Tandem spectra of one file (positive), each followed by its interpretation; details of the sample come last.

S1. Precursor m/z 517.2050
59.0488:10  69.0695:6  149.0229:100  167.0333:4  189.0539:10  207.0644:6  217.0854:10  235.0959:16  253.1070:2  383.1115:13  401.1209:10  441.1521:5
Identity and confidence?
Likely formula C27H32O10 ([M+H]+, ion C27H33O10+). Elutes at 16.9 min.
Peak assignments: m/z 59.0488 C3H7O+ | m/z 69.0695 C5H9+ | m/z 149.0229 C8H5O3+ | m/z 189.0539 C11H9O3+ | m/z 207.0644 C11H11O4+ | m/z 217.0854 C13H13O3+ | m/z 235.0959 C13H15O4+ | m/z 383.1115 C21H19O7+ | m/z 401.1209 C21H21O8+ | m/z 441.1521 C24H25O8+

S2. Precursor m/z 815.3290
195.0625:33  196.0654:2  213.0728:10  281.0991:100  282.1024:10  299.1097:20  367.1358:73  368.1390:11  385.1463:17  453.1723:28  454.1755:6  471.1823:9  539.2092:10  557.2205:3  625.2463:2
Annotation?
[M+Na]+ of C36H56O19, probably CC(O)CC(=O)OC(C)CC(=O)OC(C)CC(=O)OC(C)CC(=O)OC(C)CC(=O)OC(C)CC(=O)OC(C)CC(=O)OC(C)CC(=O)OC(C)CC(=O)O. Class: Carboxylic acids and derivatives. Elutes at 16.9 min.
Possible structures for C36H56O19 [M+Na]+ (probability): CC(O)CC(=O)OC(C)CC(=O)OC(C)CC(=O)OC(C)CC(=O)OC(C)CC(=O)OC(C)CC(=O)OC(C)CC(=O)OC(C)CC(=O)OC(C)CC(=O)O, p=0.79 | not listed, p=0.21
Peak assignments: m/z 195.0625 C8H12NaO4+ | m/z 213.0728 C8H14NaO5+ | m/z 281.0991 C12H18NaO6+ | m/z 299.1097 C12H20NaO7+ | m/z 367.1358 C16H24NaO8+ | m/z 385.1463 C16H26NaO9+ | m/z 453.1723 C20H30NaO10+ | m/z 471.1823 C20H32NaO11+

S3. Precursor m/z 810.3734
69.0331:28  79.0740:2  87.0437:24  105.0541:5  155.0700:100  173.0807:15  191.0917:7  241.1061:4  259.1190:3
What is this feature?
[M+NH4]+ of C36H56O19, probably CC(O)CC(=O)OC(C)CC(=O)OC(C)CC(=O)OC(C)CC(=O)OC(C)CC(=O)OC(C)CC(=O)OC(C)CC(=O)OC(C)CC(=O)OC(C)CC(=O)O. Class: Carboxylic acids and derivatives. Elutes at 17.0 min.
Possible structures for C36H56O19 [M+NH4]+ (probability): CC(O)CC(=O)OC(C)CC(=O)OC(C)CC(=O)OC(C)CC(=O)OC(C)CC(=O)OC(C)CC(=O)OC(C)CC(=O)OC(C)CC(=O)OC(C)CC(=O)O, p=0.74 | not listed, p=0.26
Peak assignments: m/z 69.0331 C4H5O+ | m/z 87.0437 C4H7O2+ | m/z 105.0541 C4H9O3+ | m/z 155.0700 C8H11O3+ | m/z 173.0807 C8H13O4+ | m/z 191.0917 C8H15O5+ | m/z 241.1061 C12H17O5+

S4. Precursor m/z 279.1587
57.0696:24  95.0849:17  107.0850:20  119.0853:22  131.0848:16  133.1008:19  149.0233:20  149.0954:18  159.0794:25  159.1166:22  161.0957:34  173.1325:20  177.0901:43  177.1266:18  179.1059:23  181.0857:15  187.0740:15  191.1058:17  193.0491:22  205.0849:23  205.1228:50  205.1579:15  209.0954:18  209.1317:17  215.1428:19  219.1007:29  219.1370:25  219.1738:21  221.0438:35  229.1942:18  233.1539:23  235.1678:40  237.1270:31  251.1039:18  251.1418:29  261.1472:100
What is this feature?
Likely formula C16H22O4 ([M+H]+, ion C16H23O4+). Elutes at 17.1 min.
Possible structures for C16H22O4 [M+H]+ (probability): Dibutyl phthalate, CCCCOC(=O)c1ccccc1C(=O)OCCCC, p=0.14 | not listed, p=0.86
Peak assignments: m/z 57.0696 C4H9+ | m/z 95.0849 C7H11+ | m/z 107.0850 C8H11+ | m/z 119.0853 C9H11+ | m/z 131.0848 C10H11+ | m/z 133.1008 C10H13+ | m/z 149.0233 C8H5O3+ | m/z 149.0954 C10H13O+ | m/z 159.0794 C11H11O+ | m/z 159.1166 C12H15+ | m/z 161.0957 C11H13O+ | m/z 173.1325 C13H17+ | m/z 177.0901 C11H13O2+ | m/z 177.1266 C12H17O+ | m/z 179.1059 C11H15O2+ | m/z 181.0857 C10H13O3+ | m/z 191.1058 C12H15O2+ | m/z 193.0491 C10H9O4+ | m/z 205.0849 C12H13O3+ | m/z 205.1579 C14H21O+ | m/z 209.0954 C15H13O+ | m/z 215.1428 C15H19O+ | m/z 219.1007 C13H15O3+ | m/z 219.1370 C14H19O2+ | m/z 233.1539 C15H21O2+ | m/z 235.1678 C15H23O2+ | m/z 261.1472 C16H21O3+

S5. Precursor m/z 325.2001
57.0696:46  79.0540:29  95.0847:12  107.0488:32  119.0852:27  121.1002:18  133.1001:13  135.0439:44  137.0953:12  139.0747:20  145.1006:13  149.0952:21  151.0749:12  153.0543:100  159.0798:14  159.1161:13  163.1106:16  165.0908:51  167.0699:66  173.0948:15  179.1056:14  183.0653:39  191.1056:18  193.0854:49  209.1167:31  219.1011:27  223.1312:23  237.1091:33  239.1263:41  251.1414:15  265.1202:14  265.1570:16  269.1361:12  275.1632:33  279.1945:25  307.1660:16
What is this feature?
Likely formula C18H28O5 ([M+H]+, ion C18H29O5+). Elutes at 17.2 min.
Peak assignments: m/z 57.0696 C4H9+ | m/z 79.0540 C6H7+ | m/z 95.0847 C7H11+ | m/z 107.0488 C7H7O+ | m/z 119.0852 C9H11+ | m/z 121.1002 C9H13+ | m/z 133.1001 C10H13+ | m/z 135.0439 C8H7O2+ | m/z 137.0953 C9H13O+ | m/z 139.0747 C8H11O2+ | m/z 145.1006 C11H13+ | m/z 149.0952 C10H13O+ | m/z 151.0749 C9H11O2+ | m/z 153.0543 C8H9O3+ | m/z 159.0798 C11H11O+ | m/z 159.1161 C12H15+ | m/z 163.1106 C11H15O+ | m/z 165.0908 C10H13O2+ | m/z 167.0699 C9H11O3+ | m/z 173.0948 C12H13O+ | m/z 179.1056 C11H15O2+ | m/z 183.0653 C9H11O4+ | m/z 191.1056 C12H15O2+ | m/z 193.0854 C11H13O3+ | m/z 209.1167 C12H17O3+ | m/z 239.1263 C13H19O4+ | m/z 275.1632 C17H23O3+ | m/z 279.1945 C17H27O3+

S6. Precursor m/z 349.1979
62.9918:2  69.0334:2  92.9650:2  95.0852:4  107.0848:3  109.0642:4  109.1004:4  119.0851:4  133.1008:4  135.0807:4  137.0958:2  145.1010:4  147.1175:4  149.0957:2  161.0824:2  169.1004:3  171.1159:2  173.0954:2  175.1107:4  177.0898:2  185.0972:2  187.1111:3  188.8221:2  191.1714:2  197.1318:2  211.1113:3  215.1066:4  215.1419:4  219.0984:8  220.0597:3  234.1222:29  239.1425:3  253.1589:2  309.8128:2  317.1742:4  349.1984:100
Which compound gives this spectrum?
Best ion formula, uncertain: C18H30NaO5+. Another ion of the same compound would help confirm this. Elutes at 17.2 min.
Peak assignments: m/z 69.0334 C4H5O+ | m/z 95.0852 C7H11+ | m/z 107.0848 C8H11+ | m/z 109.0642 C7H9O+ | m/z 109.1004 C8H13+ | m/z 119.0851 C9H11+ | m/z 133.1008 C10H13+ | m/z 135.0807 C9H11O+ | m/z 137.0958 C9H13O+ | m/z 145.1010 C11H13+ | m/z 149.0957 C10H13O+ | m/z 169.1004 C13H13+ | m/z 171.1159 C13H15+ | m/z 173.0954 C12H13O+ | m/z 175.1107 C12H15O+ | m/z 177.0898 C11H13O2+ | m/z 187.1111 C13H15O+ | m/z 197.1318 C15H17+ | m/z 211.1113 C15H15O+ | m/z 215.1419 C15H19O+ | m/z 219.0984 C11H16NaO3+ | m/z 239.1425 C17H19O+ | m/z 253.1589 C18H21O+ | m/z 349.1984 C18H30NaO5+ precursor

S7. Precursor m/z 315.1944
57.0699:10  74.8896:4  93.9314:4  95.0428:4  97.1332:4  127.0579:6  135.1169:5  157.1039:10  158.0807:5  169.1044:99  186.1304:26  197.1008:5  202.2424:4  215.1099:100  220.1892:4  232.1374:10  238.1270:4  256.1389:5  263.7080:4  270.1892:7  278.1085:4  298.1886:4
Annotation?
Ion formula C20H27O3+; adduct and structure open. A better scan would help confirm this. Much of the strong signal is not assigned to this ion. Elutes at 17.2 min.

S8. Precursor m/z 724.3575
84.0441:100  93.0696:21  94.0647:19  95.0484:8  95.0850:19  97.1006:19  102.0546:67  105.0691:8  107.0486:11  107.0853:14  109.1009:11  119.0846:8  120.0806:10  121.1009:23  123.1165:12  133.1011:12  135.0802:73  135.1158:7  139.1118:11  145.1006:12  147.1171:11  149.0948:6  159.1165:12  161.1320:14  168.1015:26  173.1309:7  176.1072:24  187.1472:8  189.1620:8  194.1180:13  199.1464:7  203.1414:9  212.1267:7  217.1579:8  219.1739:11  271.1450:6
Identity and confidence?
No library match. No confident formula. By mass alone: 168.1015 C9H14NO2+, 161.1320 C12H17+, 159.1165 C12H15+, 145.1006 C11H13+, 139.1118 C9H15O+, 135.0802 C9H11O+, 133.1011 C10H13+, 123.1165 C9H15+, 121.1009 C9H13+, 120.0806 C8H10N+, 109.1009 C8H13+, 107.0853 C8H11+, 107.0486 C7H7O+, 102.0546 C4H8NO2+, 97.1006 C7H13+, 95.0850 C7H11+, 95.0484 C6H7O+, 94.0647 C6H8N+, 93.0696 C7H9+, 84.0441 C4H6NO+. Possible markers: 84.0441 (glutamate or glutamine fragment). Elutes at 17.2 min.

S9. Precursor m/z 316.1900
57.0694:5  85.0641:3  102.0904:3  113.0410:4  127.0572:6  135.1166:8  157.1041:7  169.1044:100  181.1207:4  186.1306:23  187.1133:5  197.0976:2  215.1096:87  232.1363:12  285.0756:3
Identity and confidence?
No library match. No confident formula. By mass alone: 135.1166 C10H15+, 57.0694 C4H9+. Elutes at 17.2 min.

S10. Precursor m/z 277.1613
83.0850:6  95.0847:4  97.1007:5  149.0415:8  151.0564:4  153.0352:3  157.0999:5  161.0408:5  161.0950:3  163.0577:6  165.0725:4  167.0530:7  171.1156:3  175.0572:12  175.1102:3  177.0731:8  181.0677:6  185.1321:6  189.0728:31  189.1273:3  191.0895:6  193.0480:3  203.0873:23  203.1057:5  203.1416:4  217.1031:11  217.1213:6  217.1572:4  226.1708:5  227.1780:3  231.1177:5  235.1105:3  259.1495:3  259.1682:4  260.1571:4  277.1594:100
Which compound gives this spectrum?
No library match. No confident formula. By mass alone: 97.1007 C7H13+, 83.0850 C6H11+. Elutes at 17.3 min.

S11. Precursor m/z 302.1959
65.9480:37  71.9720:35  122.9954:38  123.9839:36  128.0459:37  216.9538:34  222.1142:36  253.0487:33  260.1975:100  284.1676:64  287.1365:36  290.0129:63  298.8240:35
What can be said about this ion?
Best ion formula, uncertain: C15H28NO5+. Another ion of the same compound would help confirm this. Elutes at 17.3 min.

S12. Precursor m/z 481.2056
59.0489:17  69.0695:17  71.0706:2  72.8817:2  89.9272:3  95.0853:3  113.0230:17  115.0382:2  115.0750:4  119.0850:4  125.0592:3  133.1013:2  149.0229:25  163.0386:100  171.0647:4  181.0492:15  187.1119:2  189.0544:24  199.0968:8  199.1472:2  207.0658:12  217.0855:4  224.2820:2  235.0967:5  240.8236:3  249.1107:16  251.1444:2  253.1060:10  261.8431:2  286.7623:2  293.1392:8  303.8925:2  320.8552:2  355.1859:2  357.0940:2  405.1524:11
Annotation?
Likely formula C24H32O10 ([M+H]+, ion C24H33O10+). Elutes at 17.6 min.
Peak assignments: m/z 59.0489 C3H7O+ | m/z 69.0695 C5H9+ | m/z 113.0230 C5H5O3+ | m/z 149.0229 C8H5O3+ | m/z 163.0386 C9H7O3+ | m/z 181.0492 C9H9O4+ | m/z 189.0544 C11H9O3+ | m/z 199.0968 C10H15O4+ | m/z 235.0967 C13H15O4+ | m/z 249.1107 C14H17O4+ | m/z 253.1060 C13H17O5+ | m/z 405.1524 C21H25O8+

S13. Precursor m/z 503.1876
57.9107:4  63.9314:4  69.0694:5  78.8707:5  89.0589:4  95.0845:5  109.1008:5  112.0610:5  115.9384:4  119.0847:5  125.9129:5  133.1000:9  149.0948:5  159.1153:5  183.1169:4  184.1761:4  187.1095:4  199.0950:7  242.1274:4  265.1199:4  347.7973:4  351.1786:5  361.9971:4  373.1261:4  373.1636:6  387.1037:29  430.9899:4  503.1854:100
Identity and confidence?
Best ion formula, uncertain: C24H32NaO10+. Elutes at 17.6 min.
Peak assignments: m/z 69.0694 C5H9+ | m/z 89.0589 C4H9O2+ | m/z 95.0845 C7H11+ | m/z 109.1008 C8H13+ | m/z 119.0847 C9H11+ | m/z 133.1000 C10H13+ | m/z 149.0948 C10H13O+ | m/z 183.1169 C14H15+ | m/z 187.1095 C11H16NaO+ | m/z 199.0950 C10H15O4+ | m/z 242.1274 C14H19NaO2+• | m/z 265.1199 C16H18NaO2+ | m/z 351.1786 C19H27O6+ | m/z 373.1261 C20H21O7+ | m/z 373.1636 C21H25O6+ | m/z 387.1037 C18H20NaO8+ | m/z 503.1854 C24H32NaO10+ precursor

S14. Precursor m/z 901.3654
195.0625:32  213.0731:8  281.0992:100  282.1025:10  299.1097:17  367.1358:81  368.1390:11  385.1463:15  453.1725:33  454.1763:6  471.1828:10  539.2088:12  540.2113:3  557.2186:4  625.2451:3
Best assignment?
[M+Na]+ of C40H62O21, probably CC(O)CC(=O)OC(C)CC(=O)OC(C)CC(=O)OC(C)CC(=O)OC(C)CC(=O)OC(C)CC(=O)OC(C)CC(=O)OC(C)CC(=O)OC(C)CC(=O)OC(C)CC(=O)O. Class: Carboxylic acids and derivatives. Elutes at 17.7 min.
Possible structures for C40H62O21 [M+Na]+ (probability): CC(O)CC(=O)OC(C)CC(=O)OC(C)CC(=O)OC(C)CC(=O)OC(C)CC(=O)OC(C)CC(=O)OC(C)CC(=O)OC(C)CC(=O)OC(C)CC(=O)OC(C)CC(=O)O, p=0.77 | not listed, p=0.23
Peak assignments: m/z 195.0625 C8H12NaO4+ | m/z 213.0731 C8H14NaO5+ | m/z 281.0992 C12H18NaO6+ | m/z 299.1097 C12H20NaO7+ | m/z 367.1358 C16H24NaO8+ | m/z 385.1463 C16H26NaO9+ | m/z 453.1725 C20H30NaO10+ | m/z 471.1828 C20H32NaO11+ | m/z 539.2088 C24H36NaO12+

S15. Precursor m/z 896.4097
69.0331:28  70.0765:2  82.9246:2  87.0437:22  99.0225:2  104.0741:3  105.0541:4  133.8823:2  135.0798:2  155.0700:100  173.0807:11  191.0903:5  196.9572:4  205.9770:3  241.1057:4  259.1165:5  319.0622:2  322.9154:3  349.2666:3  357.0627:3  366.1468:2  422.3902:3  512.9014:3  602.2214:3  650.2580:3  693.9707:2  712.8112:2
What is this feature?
[M+NH4]+ of C40H62O21, probably CC(O)CC(=O)OC(C)CC(=O)OC(C)CC(=O)OC(C)CC(=O)OC(C)CC(=O)OC(C)CC(=O)OC(C)CC(=O)OC(C)CC(=O)OC(C)CC(=O)OC(C)CC(=O)O. Class: Carboxylic acids and derivatives. Elutes at 17.7 min.
Possible structures for C40H62O21 [M+NH4]+ (probability): CC(O)CC(=O)OC(C)CC(=O)OC(C)CC(=O)OC(C)CC(=O)OC(C)CC(=O)OC(C)CC(=O)OC(C)CC(=O)OC(C)CC(=O)OC(C)CC(=O)OC(C)CC(=O)O, p=0.71 | not listed, p=0.29
Peak assignments: m/z 69.0331 C4H5O+ | m/z 87.0437 C4H7O2+ | m/z 105.0541 C4H9O3+ | m/z 155.0700 C8H11O3+ | m/z 173.0807 C8H13O4+ | m/z 191.0903 C8H15O5+ | m/z 259.1165 C12H19O6+

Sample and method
Source given for the study: environmental samples
MS platform: Q Exactive
Preparation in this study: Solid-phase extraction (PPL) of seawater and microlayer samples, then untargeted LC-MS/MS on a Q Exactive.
Study design: Marine mesocosm experiment with a phytoplankton bloom, sampling dissolved organic matter, total organic matter, sea surface microlayer and filters over about six weeks. Runs are dated daily, so the design is a time course across sample types.
This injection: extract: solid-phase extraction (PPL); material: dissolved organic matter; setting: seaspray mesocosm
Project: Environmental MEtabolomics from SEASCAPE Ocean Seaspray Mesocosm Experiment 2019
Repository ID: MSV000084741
